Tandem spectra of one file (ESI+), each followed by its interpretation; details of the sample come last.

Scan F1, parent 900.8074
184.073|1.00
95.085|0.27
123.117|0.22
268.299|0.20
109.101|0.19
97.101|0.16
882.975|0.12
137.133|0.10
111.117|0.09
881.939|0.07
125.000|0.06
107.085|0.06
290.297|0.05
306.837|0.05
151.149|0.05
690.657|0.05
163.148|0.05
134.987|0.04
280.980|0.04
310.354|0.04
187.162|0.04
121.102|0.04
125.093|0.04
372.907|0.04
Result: Small ions: 137.133 C10H17+, 123.117 C9H15+, 111.117 C8H15+, 109.101 C8H13+, 107.085 C8H11+, 97.101 C7H13+, 95.085 C7H11+. It comes off at 4449 s.

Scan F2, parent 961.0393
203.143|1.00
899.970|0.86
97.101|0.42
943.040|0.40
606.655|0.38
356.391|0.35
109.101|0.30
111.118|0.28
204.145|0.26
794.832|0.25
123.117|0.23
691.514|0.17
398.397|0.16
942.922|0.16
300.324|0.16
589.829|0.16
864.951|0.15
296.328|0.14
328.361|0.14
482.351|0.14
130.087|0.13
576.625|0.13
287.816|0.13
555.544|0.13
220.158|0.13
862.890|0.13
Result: Small ions: 130.087 C6H12NO2+, 123.117 C9H15+, 111.118 C8H15+, 109.101 C8H13+, 97.101 C7H13+. It comes off at 4449 s.

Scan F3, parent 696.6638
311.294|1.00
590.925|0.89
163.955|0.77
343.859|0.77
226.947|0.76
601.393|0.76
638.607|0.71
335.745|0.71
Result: Best ion formula, uncertain: C47H86NO2+. A better scan would help confirm this. It comes off at 4451 s.

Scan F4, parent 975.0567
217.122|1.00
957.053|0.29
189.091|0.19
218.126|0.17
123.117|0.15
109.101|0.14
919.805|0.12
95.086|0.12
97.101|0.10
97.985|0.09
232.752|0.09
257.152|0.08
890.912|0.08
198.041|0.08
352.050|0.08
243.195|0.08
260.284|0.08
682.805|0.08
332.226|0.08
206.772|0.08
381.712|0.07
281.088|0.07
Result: Small ions: 123.117 C9H15+, 109.101 C8H13+, 97.101 C7H13+, 95.086 C7H11+. It comes off at 4452 s.

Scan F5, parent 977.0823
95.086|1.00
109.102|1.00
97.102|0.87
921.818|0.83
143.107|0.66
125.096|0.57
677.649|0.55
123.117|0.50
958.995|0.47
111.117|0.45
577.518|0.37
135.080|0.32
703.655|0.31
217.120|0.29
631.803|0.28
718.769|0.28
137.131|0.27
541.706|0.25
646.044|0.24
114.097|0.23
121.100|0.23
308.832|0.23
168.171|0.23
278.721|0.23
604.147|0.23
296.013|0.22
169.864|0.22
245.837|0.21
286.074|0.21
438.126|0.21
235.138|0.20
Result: Best ion formula, uncertain: C41H30NaO27+. It comes off at 4455 s.

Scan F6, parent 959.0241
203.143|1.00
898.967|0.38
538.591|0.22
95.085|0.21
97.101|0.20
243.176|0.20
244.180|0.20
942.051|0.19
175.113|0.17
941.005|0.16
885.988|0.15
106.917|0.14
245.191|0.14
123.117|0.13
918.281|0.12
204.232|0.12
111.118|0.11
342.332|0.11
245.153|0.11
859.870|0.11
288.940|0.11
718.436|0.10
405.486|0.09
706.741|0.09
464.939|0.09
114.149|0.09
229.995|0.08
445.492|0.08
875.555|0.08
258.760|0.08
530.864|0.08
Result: Small ions: 123.117 C9H15+, 97.101 C7H13+, 95.085 C7H11+. It comes off at 4459 s.

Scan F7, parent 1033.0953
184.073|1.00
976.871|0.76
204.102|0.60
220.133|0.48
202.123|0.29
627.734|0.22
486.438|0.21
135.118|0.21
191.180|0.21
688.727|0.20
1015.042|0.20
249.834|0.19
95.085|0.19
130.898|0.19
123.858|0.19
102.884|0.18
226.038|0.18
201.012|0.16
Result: Small ions: 135.118 C10H15+, 95.085 C7H11+. It comes off at 4459 s.

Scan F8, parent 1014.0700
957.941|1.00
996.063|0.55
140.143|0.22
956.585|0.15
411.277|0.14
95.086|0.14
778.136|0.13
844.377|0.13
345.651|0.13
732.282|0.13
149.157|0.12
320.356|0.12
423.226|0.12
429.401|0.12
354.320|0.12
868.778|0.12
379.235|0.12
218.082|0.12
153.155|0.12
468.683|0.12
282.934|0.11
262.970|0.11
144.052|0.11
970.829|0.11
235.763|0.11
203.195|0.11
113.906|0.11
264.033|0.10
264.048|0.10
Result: Precursor loses H2O to 996.063. Small ions: 140.143 C9H18N+, 95.086 C7H11+. It comes off at 4463 s.

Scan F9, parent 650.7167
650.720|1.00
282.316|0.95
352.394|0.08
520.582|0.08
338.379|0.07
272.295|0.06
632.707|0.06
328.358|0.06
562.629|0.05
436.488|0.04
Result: C44H92NO+; most likely C44H91NO as [M+H]+. No structure assigned. Confidence 0.83. It comes off at 4464 s.
Assigned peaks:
650.720 = C44H92NO+ precursor
632.707 = C44H90N+ (loss of H2O)
562.629 = C39H80N+ (loss of C5H12O)
520.582 = C36H74N+
436.488 = C30H62N+
352.394 = C24H50N+
338.379 = C23H48N+
328.358 = C21H46NO+
282.316 = C19H40N+
272.295 = C17H38NO+

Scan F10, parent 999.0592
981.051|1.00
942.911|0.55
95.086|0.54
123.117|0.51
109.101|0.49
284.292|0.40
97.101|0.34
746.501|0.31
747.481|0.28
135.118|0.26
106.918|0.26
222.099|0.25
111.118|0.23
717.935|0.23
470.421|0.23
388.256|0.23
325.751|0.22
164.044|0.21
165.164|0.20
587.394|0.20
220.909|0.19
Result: Precursor loses H2O to 981.051. Small ions: 165.164 C12H21+, 135.118 C10H15+, 123.117 C9H15+, 111.118 C8H15+, 109.101 C8H13+, 97.101 C7H13+, 95.086 C7H11+. It comes off at 4465 s.

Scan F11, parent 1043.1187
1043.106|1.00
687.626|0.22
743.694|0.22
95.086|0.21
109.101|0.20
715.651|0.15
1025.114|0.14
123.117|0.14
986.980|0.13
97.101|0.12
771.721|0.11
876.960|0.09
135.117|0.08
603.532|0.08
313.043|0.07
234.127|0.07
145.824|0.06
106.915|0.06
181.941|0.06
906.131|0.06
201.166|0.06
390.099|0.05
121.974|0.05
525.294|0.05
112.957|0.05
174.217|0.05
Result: Precursor loses H2O to 1025.114. Small ions: 135.117 C10H15+, 123.117 C9H15+, 109.101 C8H13+, 97.101 C7H13+, 95.086 C7H11+. It comes off at 4468 s.

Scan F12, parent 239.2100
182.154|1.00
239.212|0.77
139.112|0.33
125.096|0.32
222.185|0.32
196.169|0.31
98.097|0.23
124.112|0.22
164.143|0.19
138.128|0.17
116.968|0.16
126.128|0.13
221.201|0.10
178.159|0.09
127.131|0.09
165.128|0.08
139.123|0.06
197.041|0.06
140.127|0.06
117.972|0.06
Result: C14H27N2O+; most likely C14H26N2O as [M+H]+. No structure assigned. Confidence 0.71. It comes off at 4469 s.
Assigned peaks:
239.212 = C14H27N2O+ precursor
222.185 = C14H24NO+ (loss of NH3)
221.201 = C14H25N2+ (loss of H2O)
196.169 = C12H22NO+ (loss of C2H5N)
182.154 = C11H20NO+ (loss of C3H7N)
178.159 = C12H20N+ (loss of C2H7NO)
165.128 = C11H17O+ (loss of C3H10N2)
164.143 = C11H18N+ (loss of C3H9NO)
139.123 = C8H15N2+
139.112 = C9H15O+
138.128 = C9H16N+
126.128 = C8H16N+
125.096 = C8H13O+
124.112 = C8H14N+
98.097 = C6H12N+

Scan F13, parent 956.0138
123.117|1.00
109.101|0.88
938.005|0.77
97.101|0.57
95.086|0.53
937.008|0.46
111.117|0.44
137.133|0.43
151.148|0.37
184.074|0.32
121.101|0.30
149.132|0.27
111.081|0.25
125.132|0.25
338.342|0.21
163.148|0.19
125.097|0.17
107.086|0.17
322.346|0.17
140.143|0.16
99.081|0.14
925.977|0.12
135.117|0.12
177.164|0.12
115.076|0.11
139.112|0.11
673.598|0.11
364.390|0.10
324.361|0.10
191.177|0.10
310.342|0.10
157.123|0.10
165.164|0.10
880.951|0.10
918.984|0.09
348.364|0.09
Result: Precursor loses H2O to 938.005. Small ions: 165.164 C12H21+, 163.148 C12H19+, 151.148 C11H19+, 149.132 C11H17+, 140.143 C9H18N+, 137.133 C10H17+, 135.117 C10H15+, 125.132 C9H17+, 125.097 C8H13O+, 123.117 C9H15+, 121.101 C9H13+, 115.076 C6H11O2+, 111.117 C8H15+, 109.101 C8H13+, 107.086 C8H11+, 97.101 C7H13+, 95.086 C7H11+. It comes off at 4472 s.

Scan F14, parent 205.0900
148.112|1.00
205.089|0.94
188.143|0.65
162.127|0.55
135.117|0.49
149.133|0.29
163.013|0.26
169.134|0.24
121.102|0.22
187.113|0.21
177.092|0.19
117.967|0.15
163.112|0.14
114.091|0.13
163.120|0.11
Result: No confident match or formula. It comes off at 4473 s.

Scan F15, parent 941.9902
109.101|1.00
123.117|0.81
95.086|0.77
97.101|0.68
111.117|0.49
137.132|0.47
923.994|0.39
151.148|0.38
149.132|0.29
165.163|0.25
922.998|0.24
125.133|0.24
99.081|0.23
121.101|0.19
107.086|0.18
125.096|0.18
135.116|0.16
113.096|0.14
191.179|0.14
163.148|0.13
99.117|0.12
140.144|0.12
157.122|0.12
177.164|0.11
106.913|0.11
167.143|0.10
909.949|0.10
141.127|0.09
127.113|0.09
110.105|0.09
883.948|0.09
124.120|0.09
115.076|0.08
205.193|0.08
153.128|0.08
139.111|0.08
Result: Small ions: 165.163 C12H21+, 163.148 C12H19+, 153.128 C10H17O+, 151.148 C11H19+, 149.132 C11H17+, 140.144 C9H18N+, 137.132 C10H17+, 135.116 C10H15+, 127.113 C8H15O+, 125.133 C9H17+, 123.117 C9H15+, 121.101 C9H13+, 111.117 C8H15+, 109.101 C8H13+, 107.086 C8H11+, 99.117 C7H15+, 97.101 C7H13+, 95.086 C7H11+. It comes off at 4474 s.

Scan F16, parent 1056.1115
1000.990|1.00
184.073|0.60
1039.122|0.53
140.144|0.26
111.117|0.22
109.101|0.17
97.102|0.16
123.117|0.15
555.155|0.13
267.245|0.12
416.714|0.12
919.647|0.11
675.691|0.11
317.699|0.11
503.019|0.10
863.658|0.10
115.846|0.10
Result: Small ions: 140.144 C9H18N+, 123.117 C9H15+, 111.117 C8H15+, 109.101 C8H13+, 97.102 C7H13+. It comes off at 4477 s.

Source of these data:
Sample origin: Homo sapiens
MS platform: LTQ Orbitrap Velos
Study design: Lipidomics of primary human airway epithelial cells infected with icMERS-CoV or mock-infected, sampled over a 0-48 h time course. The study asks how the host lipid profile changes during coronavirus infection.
This injection: material: primary human airway epithelial cells; time: 12 h; treatment: icMERS-CoV infection; method: lipidomics LC-MS/MS positive mode, HSS T3 column, LTQ Orbitrap Velos
Dataset: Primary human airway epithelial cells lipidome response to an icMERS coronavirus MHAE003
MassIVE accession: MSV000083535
